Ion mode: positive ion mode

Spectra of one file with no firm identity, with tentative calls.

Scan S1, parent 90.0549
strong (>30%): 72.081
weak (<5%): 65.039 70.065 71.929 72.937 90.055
Composition C3H8NO2+; not identified further. Some main peaks are unassigned, so the spectrum may be mixed.

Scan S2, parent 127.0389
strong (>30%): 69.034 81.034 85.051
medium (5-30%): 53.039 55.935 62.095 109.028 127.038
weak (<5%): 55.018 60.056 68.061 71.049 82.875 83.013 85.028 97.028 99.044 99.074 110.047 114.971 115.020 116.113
Composition C6H7O3+; not identified further.
Peak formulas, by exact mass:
127.038: C6H7O3+ (precursor)
109.028: C6H5O2+ loss of H2O
85.028: C4H5O2+ loss of C2H2O
81.034: C5H5O+ loss of CH2O2
69.034: C4H5O+ loss of C2H2O2
53.039: C4H5+ loss of C2H2O3

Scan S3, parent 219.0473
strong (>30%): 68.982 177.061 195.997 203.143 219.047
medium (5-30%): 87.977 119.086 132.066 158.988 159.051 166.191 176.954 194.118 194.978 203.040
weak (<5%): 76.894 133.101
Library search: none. No confident formula.

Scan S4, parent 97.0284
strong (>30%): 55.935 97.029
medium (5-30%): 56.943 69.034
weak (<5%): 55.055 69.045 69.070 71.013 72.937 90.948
Tentative composition C5H5O2+.

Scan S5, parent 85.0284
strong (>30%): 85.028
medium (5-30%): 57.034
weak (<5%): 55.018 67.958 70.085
Likely formula C4H4O2 ([M+H]+, ion C4H5O2+).
Peak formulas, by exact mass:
85.028: C4H5O2+ (precursor)
57.034: C3H5O+ loss of CO
55.018: C3H3O+ loss of CH2O
Chance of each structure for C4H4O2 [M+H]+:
2(5H)-Furanone, O=C1C=CCO1, p=38%
2-oxabicyclo[1.1.1]pentan-4-one, O=C1C2CC1O2, p=17%
something else, p=45%

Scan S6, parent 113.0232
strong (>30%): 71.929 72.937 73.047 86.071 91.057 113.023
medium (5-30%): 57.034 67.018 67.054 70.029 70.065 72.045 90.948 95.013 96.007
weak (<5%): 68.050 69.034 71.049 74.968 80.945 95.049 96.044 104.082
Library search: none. No confident formula. Mass differences fit H2O to 95.013, CH2O2 to 67.018. Small ions: 95.013 C5H3O2+, 67.018 C4H3O+, 57.034 C3H5O+.

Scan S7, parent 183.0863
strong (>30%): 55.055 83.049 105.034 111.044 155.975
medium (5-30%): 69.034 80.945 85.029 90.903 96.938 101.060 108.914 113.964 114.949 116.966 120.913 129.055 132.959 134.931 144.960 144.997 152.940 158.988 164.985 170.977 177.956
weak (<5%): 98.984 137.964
Composition C6H15O6+; not identified further. Some main peaks are unassigned, so the spectrum may be mixed.

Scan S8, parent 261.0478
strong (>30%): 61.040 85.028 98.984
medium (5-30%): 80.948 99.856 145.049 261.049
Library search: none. Tentative formulas, best first: C10H10N2NaO5+ (score 0.10, explains 82%). Small ions: 85.028 C4H5O2+.
